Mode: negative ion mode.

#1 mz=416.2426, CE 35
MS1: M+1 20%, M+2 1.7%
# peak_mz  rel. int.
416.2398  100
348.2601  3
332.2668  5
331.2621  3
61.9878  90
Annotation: Tentative formulas, best first: C17H39NO8P- (40% of fragment height). Observed at 11.4 min.

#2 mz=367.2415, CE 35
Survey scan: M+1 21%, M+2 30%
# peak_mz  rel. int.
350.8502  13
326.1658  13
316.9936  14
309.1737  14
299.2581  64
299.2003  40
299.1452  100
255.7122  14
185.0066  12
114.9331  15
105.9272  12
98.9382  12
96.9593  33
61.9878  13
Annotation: Best ion formula, uncertain: C22H36ClO2-. This ion alone may not settle the call. Much of the strong signal is not assigned to this ion. Observed at 11.4 min.

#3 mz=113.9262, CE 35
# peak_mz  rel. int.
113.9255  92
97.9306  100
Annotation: Likely inorganic or metal-containing ion. Confidence 0.65. Observed at 11.4 min.

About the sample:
Species: Homo sapiens
MS platform: Thermo Fusion Tribrid Orbitrap
Treatment: before FMT-AID
Clinical group: ulcerative colitis
Material: colon biopsy
Sample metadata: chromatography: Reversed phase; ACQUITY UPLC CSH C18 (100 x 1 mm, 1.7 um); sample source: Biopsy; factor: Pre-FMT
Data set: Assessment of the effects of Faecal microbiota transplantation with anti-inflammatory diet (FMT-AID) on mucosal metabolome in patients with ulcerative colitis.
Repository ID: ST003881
